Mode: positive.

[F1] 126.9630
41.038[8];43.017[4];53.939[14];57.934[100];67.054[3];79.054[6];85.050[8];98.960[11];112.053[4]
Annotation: Reads as inorganic or metal-containing ion. (p = 0.80). RT = 93.2 min

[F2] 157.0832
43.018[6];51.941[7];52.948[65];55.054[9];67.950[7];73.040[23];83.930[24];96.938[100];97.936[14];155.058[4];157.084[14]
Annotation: Reads as inorganic or metal-containing ion. (p = 0.80). RT = 93.3 min

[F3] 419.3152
41.040[6];43.054[6] <C3H7+>;57.070[61] <C4H9+>;58.039[6];71.086[99] <C5H11+>;85.102[35];90.977[7];149.024[100] <C8H5O3+>;165.060[2];169.183[2];188.098[9];219.167[9];238.073[7];238.961[4];258.924[3];266.987[2];278.813[3];321.029[10];327.839[3];368.792[4]
Annotation: Tentative composition C26H43O4+. The call may need more than this one scan. (p = 0.73). RT = 93.3 min

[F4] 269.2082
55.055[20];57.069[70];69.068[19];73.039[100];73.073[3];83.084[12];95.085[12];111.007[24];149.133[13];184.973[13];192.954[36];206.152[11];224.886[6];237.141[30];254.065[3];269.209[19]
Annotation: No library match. No formula scored well. By mass alone: 57.069 C4H9+, 55.055 C4H7+. RT = 93.4 min

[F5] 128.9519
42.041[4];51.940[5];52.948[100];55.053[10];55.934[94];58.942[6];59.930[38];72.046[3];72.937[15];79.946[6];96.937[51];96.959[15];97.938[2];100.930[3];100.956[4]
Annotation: Reads as inorganic or metal-containing ion. (p = 0.80). RT = 93.5 min

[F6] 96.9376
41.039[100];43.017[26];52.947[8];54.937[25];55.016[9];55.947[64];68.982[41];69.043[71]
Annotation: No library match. No formula scored well. RT = 93.8 min

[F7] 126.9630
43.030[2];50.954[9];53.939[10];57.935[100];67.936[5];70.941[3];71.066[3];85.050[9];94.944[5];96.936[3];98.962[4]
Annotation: Reads as inorganic or metal-containing ion. (p = 0.80). RT = 93.8 min

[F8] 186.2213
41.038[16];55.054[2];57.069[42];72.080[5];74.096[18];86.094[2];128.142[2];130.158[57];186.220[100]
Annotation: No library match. No formula scored well. Losses from the precursor: C4H8 to 130.158. By mass alone: 74.096 C4H12N+, 72.080 C4H10N+, 57.069 C4H9+. RT = 94.0 min

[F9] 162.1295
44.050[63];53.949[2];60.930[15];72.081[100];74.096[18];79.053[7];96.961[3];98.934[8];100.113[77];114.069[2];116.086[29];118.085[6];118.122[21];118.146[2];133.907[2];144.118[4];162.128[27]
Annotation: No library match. No formula scored well. By mass alone: 74.096 C4H12N+, 72.081 C4H10N+, 44.050 C2H6N+. RT = 94.2 min

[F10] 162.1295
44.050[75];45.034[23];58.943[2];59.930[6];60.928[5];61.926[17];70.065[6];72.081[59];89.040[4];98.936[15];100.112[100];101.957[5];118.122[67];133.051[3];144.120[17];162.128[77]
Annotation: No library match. No formula scored well. Losses from the precursor: H2O to 144.120. By mass alone: 100.112 C6H14N+, 44.050 C2H6N+. RT = 94.8 min

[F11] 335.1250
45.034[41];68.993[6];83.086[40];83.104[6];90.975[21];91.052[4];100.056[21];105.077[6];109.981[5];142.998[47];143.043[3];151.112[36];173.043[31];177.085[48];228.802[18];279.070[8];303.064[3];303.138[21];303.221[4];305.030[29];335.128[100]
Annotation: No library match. No formula scored well. By mass alone: 151.112 C10H15O+, 142.998 C5H3O5+, 83.086 C6H11+. RT = 94.9 min

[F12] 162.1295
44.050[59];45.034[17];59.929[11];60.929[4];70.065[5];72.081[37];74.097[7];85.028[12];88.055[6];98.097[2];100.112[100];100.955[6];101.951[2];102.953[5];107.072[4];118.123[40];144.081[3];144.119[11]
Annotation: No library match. No formula scored well. Losses from the precursor: H2O to 144.119. By mass alone: 100.112 C6H14N+, 74.097 C4H12N+, 44.050 C2H6N+. RT = 95.5 min

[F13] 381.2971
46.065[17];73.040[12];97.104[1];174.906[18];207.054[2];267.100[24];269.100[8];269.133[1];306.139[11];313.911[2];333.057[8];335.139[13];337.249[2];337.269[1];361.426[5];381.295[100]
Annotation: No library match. No formula scored well. By mass alone: 73.040 C2H5N2O+, 46.065 C2H8N+. RT = 95.8 min

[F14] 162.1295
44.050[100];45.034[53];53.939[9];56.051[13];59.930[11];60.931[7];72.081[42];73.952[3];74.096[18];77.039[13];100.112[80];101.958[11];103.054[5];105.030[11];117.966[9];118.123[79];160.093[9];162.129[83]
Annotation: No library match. No formula scored well. By mass alone: 103.054 C8H7+, 100.112 C6H14N+, 74.096 C4H12N+, 72.081 C4H10N+, 44.050 C2H6N+. RT = 96.0 min

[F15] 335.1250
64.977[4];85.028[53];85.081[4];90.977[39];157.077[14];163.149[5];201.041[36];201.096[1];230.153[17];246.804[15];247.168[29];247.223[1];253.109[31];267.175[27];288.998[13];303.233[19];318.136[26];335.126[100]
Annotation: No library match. No formula scored well. By mass alone: 163.149 C12H19+, 85.028 C4H5O2+. RT = 96.0 min

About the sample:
Sample origin: Homo sapiens
MS platform: 6545 Q-TOF LC/MS
Study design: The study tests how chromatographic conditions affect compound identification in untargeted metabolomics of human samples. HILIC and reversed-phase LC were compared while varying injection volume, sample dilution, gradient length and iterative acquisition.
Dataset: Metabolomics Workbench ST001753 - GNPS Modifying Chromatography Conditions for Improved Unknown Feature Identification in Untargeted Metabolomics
